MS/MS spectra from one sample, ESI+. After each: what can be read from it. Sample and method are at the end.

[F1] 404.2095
120.0805 <13> C8H10N+
122.0271 <17> C3H8NO2S+
123.0816 <27> C8H11O+
126.0238 <12>
129.1054 <14>
130.0502 <100> C5H8NO3+
130.0873 <15> C6H12NO2+
149.1322 <17> C11H17+
161.0924 <14>
163.1091 <23>
163.1464 <15> C12H19+
164.0348 <20> C8H6NO3+
171.0842 <24> C9H15OS+
189.1232 <17>
193.1615 <18>
219.0863 <20> C9H15O6+
221.1537 <27> C14H21O2+
223.1667 <31> C14H23O2+
254.1593 <18>
257.1577 <13> C14H25O2S+
258.1897 <15> C14H28NOS+
265.1916 <12>
308.1676 <37> C17H26NO2S+ (C2H8O4 lost)
340.2004 <12>
359.1923 <14> C18H31O5S+ (CH3NO lost)
386.2002 <12> C19H32NO5S+ (H2O lost)
389.2029 <16>
404.2146 <37> C19H34NO6S+ (precursor)
Interpretation: Ion formula probably C19H34NO6S+. RT 4.4 min.

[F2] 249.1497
108.0456 <8>
110.0956 <8>
139.1013 <9>
160.0434 <7>
161.0923 <8>
163.1094 <7>
165.0691 <6> C13H9+ (C2H12O3 lost)
174.1043 <6>
175.1086 <8>
182.0531 <11>
182.2360 <4>
183.1401 <7>
187.1082 <9>
189.1288 <7> C13H17O+ (C2H4O2 lost)
190.1757 <7>
191.1091 <10>
192.1102 <10>
203.1422 <100> C14H19O+ (CH2O2 lost)
203.9379 <8>
214.9377 <7>
225.0705 <21>
231.1376 <16> C15H19O2+ (H2O lost)
232.1505 <10>
Interpretation: Ion formula probably C15H21O3+. RT 4.4 min.

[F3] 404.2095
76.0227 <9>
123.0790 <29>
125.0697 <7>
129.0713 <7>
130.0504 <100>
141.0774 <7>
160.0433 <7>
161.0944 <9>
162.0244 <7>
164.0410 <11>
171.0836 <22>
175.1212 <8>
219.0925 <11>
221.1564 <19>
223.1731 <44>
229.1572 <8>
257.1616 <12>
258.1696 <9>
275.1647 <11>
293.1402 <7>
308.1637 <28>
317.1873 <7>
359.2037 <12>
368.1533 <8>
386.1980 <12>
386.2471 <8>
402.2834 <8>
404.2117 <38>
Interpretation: Losses from the precursor: H2O to 386.1980, C5H7NO3 to 275.1647. Formula: undetermined. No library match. RT 4.4 min.

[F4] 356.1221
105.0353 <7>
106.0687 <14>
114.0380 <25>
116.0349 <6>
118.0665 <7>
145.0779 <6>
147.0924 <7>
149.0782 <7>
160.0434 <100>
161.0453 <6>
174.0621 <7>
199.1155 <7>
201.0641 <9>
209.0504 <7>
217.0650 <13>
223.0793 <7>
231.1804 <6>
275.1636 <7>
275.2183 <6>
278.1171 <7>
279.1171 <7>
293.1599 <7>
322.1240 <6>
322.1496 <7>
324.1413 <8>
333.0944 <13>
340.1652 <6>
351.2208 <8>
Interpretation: Formula candidates: C16H20F2N3O2S+ 0.27. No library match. RT 4.4 min.

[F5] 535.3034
86.0952 <2> C5H12N+
120.0811 <3> C8H10N+
121.1012 <3> C9H13+
126.0237 <6>
130.0562 <2>
144.1040 <3>
148.0046 <4>
160.0442 <8> C6H10NO2S+
161.0979 <3> C8H17OS+
249.1852 <8> C16H25O2+
337.2574 <4>
410.2883 <20> C23H40NO5+
411.2874 <3>
462.2649 <6>
463.2783 <2>
480.2841 <5>
484.2448 <5>
485.2515 <5>
498.2943 <5>
511.6843 <4>
516.3017 <6>
518.2251 <3>
520.2944 <4>
520.3304 <2>
532.2997 <2>
533.2971 <2>
533.3198 <2>
535.3034 <100> C25H47N2O8S+ (precursor)
Interpretation: Ion formula probably C25H47N2O8S+. This scan alone may not settle the call. RT 4.5 min.
Ranked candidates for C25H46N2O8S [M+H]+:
  C[N+](C)(C)CC(CC(=O)[O-])OC(=O)CCCCCCCC=CCCCCCC(=O)NCCS(=O)(=O)O (in silico) 0.13
  something else 0.87

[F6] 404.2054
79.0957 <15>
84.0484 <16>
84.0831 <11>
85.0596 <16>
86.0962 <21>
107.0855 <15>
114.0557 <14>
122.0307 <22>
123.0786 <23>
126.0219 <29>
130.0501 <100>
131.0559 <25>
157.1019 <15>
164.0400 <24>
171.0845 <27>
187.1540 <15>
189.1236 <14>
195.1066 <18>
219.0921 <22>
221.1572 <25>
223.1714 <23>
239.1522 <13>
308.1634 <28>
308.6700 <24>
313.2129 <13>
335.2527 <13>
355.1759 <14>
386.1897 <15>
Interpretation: Fragments with one fitting formula: 114.0557 C5H8NO2+, 86.0962 C5H12N+. Commonly read as 86.0962 (leucine or isoleucine immonium), though other structures fit. Formula: undetermined. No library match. RT 4.5 min.

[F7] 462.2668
84.0460 <14> C4H6NO+
105.0488 <15>
106.0682 <13> C4H12NS+
114.0555 <24> C5H8NO2+
119.0844 <15> C9H11+
138.0296 <11>
145.1032 <21> C8H17S+
160.0407 <27> C9H6NO2+
211.1463 <13> C16H19+
227.1817 <11>
240.1033 <14>
241.1957 <15>
244.1272 <13>
253.1917 <13>
261.1501 <12>
297.1543 <17>
300.2182 <11> C16H30NO4+
317.2155 <13> C17H33O3S+
319.1924 <20>
323.2031 <20>
337.2549 <43>
393.2722 <11>
428.0600 <15>
442.1825 <12>
443.2784 <16>
444.2424 <16>
460.2756 <14>
462.2718 <100> C26H40NO4S+ (precursor)
Interpretation: Ion formula C26H40NO4S+; adduct and structure open. This scan alone may not settle the call. RT 4.5 min.

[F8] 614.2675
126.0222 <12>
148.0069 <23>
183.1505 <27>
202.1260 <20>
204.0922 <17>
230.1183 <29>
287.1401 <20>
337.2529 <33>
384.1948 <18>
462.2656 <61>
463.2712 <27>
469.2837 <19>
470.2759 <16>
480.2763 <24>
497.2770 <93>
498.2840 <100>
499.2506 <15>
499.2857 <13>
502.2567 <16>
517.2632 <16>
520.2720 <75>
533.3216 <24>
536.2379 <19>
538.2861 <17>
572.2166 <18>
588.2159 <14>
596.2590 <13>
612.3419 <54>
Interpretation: Losses from the precursor: H2O to 596.2590, C3H6 to 572.2166. Formula candidates: C35H40N3O5S+ 0.10. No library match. RT 4.5 min.

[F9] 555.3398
86.0966 <41> C5H12N+
116.0715 <22> C5H10NO2+
119.0785 <9>
160.0403 <13> C9H6NO2+
161.0941 <9>
176.0601 <8>
199.1481 <9> C15H19+
200.1301 <8>
209.0925 <8> C10H13N2O3+
209.1347 <11>
215.1417 <19> C15H19O+
227.1418 <10> C16H19O+
228.1249 <43> C11H18NO4+
337.2535 <18> C24H33O+
341.2109 <65>
396.2187 <9> C24H30NO4+
440.2735 <100> C22H38N3O6+
441.2766 <28>
462.2641 <58> C24H36N3O6+ (C3H11NO2 lost)
463.2677 <14>
480.2745 <23>
498.2838 <35> C24H40N3O8+ (C3H7N lost)
500.2167 <16>
500.2716 <8>
517.3038 <9>
518.2275 <13>
536.2332 <29>
553.2818 <10>
Interpretation: C27H47N4O8+; most likely C27H46N4O8 as [M+H]+. No structure assigned. Class: Carboxylic acids and derivatives. RT 4.5 min.

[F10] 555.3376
86.0969 <22> C5H12N+
126.0216 <18>
160.0448 <29>
161.0941 <11>
161.1320 <7> C12H17+
185.1679 <10>
200.1280 <11> C10H18NO3+
215.1395 <16> C10H19N2O3+
227.1419 <10> C16H19O+
228.1243 <47> C11H18NO4+
337.2511 <12>
341.2063 <30>
342.2070 <11>
440.2752 <100> C22H38N3O6+
441.2756 <12>
462.2647 <36> C24H36N3O6+ (C3H11NO2 lost)
463.2712 <12>
480.2762 <21>
498.2905 <25>
499.2942 <9>
500.2122 <7>
501.2144 <7>
518.2209 <15>
536.2339 <19>
537.2525 <12>
552.2282 <14>
552.3433 <9>
555.3398 <17> C27H47N4O8+ (precursor)
Interpretation: C27H47N4O8+; most likely C27H46N4O8 as [M+H]+. No structure assigned. Class: Carboxylic acids and derivatives. This scan alone may not settle the call. RT 4.6 min.

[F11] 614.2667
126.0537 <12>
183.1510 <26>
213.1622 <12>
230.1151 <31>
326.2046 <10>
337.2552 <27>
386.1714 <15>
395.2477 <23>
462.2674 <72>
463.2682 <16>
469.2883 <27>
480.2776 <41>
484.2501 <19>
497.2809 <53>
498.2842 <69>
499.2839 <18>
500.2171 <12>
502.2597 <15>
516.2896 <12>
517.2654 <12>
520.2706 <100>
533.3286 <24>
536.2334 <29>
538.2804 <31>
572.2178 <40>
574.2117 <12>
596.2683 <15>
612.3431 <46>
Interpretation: Losses from the precursor: C3H6 to 572.2178, H3PO4 to 516.2896. Formula: undetermined. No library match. RT 4.6 min.

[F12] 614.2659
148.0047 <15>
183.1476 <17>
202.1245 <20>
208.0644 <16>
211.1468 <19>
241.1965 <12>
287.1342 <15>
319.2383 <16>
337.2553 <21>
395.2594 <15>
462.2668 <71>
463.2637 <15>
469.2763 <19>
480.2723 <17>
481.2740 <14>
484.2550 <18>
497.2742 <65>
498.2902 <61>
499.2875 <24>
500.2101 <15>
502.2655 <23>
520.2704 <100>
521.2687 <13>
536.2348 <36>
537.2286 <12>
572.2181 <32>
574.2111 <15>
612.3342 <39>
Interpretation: Losses from the precursor: C3H6 to 572.2181. Formula candidates: C38H36N3O5+ 0.09. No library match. RT 4.6 min.

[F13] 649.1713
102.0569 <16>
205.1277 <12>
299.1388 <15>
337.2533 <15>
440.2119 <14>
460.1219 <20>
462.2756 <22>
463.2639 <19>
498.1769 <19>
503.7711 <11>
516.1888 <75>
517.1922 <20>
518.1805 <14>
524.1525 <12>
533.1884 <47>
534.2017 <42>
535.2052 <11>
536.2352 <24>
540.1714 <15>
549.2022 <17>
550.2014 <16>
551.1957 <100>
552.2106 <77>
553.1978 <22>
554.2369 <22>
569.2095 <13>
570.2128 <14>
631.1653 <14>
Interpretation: Losses from the precursor: H2O to 631.1653, H3PO4 to 551.1957. Formula: undetermined. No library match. RT 4.6 min.

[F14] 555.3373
86.0966 <33> C5H12N+
116.0707 <13> C5H10NO2+
126.0217 <10>
130.0667 <11> C9H8N+
173.1315 <11> C13H17+
183.1212 <13>
185.1322 <11> C14H17+
187.1527 <10>
199.1529 <12>
215.1429 <19> C15H19O+
228.1248 <41> C11H18NO4+
297.2227 <10> C21H29O+
328.2262 <10>
337.2509 <31>
341.2056 <57>
342.2118 <14>
440.2778 <100> C22H38N3O6+
441.2765 <16> C26H37N2O4+
462.2655 <82>
480.2835 <22>
498.2834 <37> C24H40N3O8+ (C3H7N lost)
500.2188 <19>
516.1835 <14>
516.3030 <15>
518.2231 <11>
536.2335 <27>
553.2703 <16>
555.3368 <32> C27H47N4O8+ (precursor)
Interpretation: C27H47N4O8+; most likely C27H46N4O8 as [M+H]+. No structure assigned. Class: Carboxylic acids and derivatives. RT 4.6 min.

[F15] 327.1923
81.0700 <11> C6H9+
86.0981 <18> C5H12N+
114.0571 <9>
116.0723 <100> C5H10NO2+
145.0581 <9>
147.1159 <10> C11H15+
163.1080 <18> C6H15N2O3+
184.1312 <10> C10H18NO2+
186.1383 <10>
197.0278 <11>
207.1398 <10> C13H19O2+
216.9608 <8>
227.1078 <9> C15H15O2+
235.0845 <9>
247.1274 <12> C10H19N2O5+ (C6H8 lost)
258.0454 <9>
269.1263 <9>
277.1095 <10>
277.8797 <11>
278.1099 <23>
279.1155 <15>
280.1154 <9>
285.1009 <11>
288.1035 <13>
289.1809 <10>
290.1136 <24>
307.1918 <13>
314.1367 <13>
Interpretation: C16H27N2O5+; most likely C16H26N2O5 as [M+H]+. No structure assigned. This scan alone may not settle the call. RT 4.6 min.

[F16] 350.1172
93.0707 <12> C7H9+
99.0444 <10> C5H7O2+
106.0646 <24> C7H8N+
114.0355 <13>
115.0262 <18>
121.0763 <11> C7H9N2+
133.0275 <12> C8H5O2+
133.1027 <10> C10H13+
160.0429 <100> C6H10NO2S+
160.0770 <9> C10H10NO+
161.0450 <15>
162.0186 <12>
164.0404 <9>
173.0639 <10> C8H13O2S+
177.0911 <12> C11H13O2+
209.9524 <10>
230.1399 <11>
285.1811 <11>
286.1891 <9>
295.8436 <12>
303.2210 <12>
316.1018 <20>
331.1558 <12>
333.0865 <40> C16H17N2O4S+ (NH3 lost)
334.0920 <14>
335.1844 <10>
348.2747 <26>
350.1169 <25> C16H20N3O4S+ (precursor)
Interpretation: [M+H]+ of C16H19N3O4S; a weak lead is Ampicillin, CC1(C)SC2C(NC(=O)C(N)c3ccccc3)C(=O)N2C1C(=O)O or something close to it. Class: Lactams. RT 4.6 min.
Ranked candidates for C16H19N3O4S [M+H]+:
  Ampicillin, CC1(C)SC2C(NC(=O)C(N)c3ccccc3)C(=O)N2C1C(=O)O 0.60
  Penicillin T, CC1(C)SC2C(NC(=O)Cc3ccc(N)cc3)C(=O)N2C1C(=O)O 0.10
  CC1(C)SC(C2NC(=O)C(c3ccccc3)NC2=O)NC1C(=O)O 0.07
  something else 0.23

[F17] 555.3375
86.0978 <37> C5H12N+
116.0671 <13>
126.0223 <12>
159.1226 <11> C6H15N4O+
160.0444 <11>
183.1192 <15>
199.1524 <11>
215.1386 <12> C10H19N2O3+
228.1215 <43>
319.2401 <12>
328.2251 <13>
337.2521 <37>
341.1995 <22> C12H29N4O7+
440.2756 <71> C22H38N3O6+
441.2722 <13>
462.2653 <100>
463.2759 <20>
464.2714 <15>
480.2784 <33>
481.2762 <20>
498.2833 <29> C24H40N3O8+ (C3H7N lost)
499.3018 <18> C25H43N2O8+ (C2H4N2 lost)
500.2032 <12>
516.2927 <17>
518.2260 <19>
536.2341 <24>
552.2360 <12>
555.3445 <13> C27H47N4O8+ (precursor)
Interpretation: C27H47N4O8+; most likely C27H46N4O8 as [M+H]+. No structure assigned. Class: Carboxylic acids and derivatives. This scan alone may not settle the call. RT 4.6 min.

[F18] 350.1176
106.0653 <48> C7H8N+
114.0409 <29>
116.0700 <15> C5H10NO2+
118.0638 <17> C8H8N+
121.1051 <22>
134.0623 <11> C5H12NOS+
147.0815 <12> C10H11O+
160.0422 <100> C6H10NO2S+
161.0458 <16>
167.1477 <12>
173.0647 <12> C8H13O2S+
186.0919 <12> C12H12NO+
213.0646 <14> C12H9N2O2+
217.0601 <16> C11H9N2O3+
267.0768 <13>
285.1903 <17>
288.1793 <15>
290.1150 <20>
316.1022 <18>
331.2303 <13>
332.1973 <20>
333.0969 <13>
333.1279 <12>
333.1540 <12>
333.2043 <19>
337.1184 <13>
341.6872 <13>
350.1172 <47> C16H20N3O4S+ (precursor)
Interpretation: [M+H]+ of C16H19N3O4S; a weak lead is Ampicillin, CC1(C)SC2C(NC(=O)C(N)c3ccccc3)C(=O)N2C1C(=O)O or something close to it. Class: Lactams. RT 4.6 min.
Ranked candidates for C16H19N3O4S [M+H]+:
  Ampicillin, CC1(C)SC2C(NC(=O)C(N)c3ccccc3)C(=O)N2C1C(=O)O 0.57
  Penicillin T, CC1(C)SC2C(NC(=O)Cc3ccc(N)cc3)C(=O)N2C1C(=O)O 0.11
  CC1(C(=O)O)CSC2C(NC(=O)C(N)c3ccccc3)C(=O)N2C1 0.05
  something else 0.27

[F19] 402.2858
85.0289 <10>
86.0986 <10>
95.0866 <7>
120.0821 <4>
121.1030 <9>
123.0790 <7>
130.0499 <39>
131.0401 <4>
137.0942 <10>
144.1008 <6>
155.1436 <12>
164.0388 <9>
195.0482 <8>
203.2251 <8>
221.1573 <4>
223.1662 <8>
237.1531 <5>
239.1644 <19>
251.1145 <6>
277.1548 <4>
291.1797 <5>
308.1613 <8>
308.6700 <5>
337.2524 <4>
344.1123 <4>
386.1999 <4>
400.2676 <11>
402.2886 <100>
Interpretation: Ion formula C21H40NO6+; adduct and structure open. This scan alone may not settle the call. RT 4.6 min.

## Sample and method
Organism: Mus musculus
Instrument: maXis
Strain: C57Bl/6
Treatment: high-fat diet
Material: feces
Time: 11 months
Health: NASH, obesity, HCC,CD8KO, ABX
Extract: ethanol-water (9:1)
Genotype: Cd8a knockout
Method: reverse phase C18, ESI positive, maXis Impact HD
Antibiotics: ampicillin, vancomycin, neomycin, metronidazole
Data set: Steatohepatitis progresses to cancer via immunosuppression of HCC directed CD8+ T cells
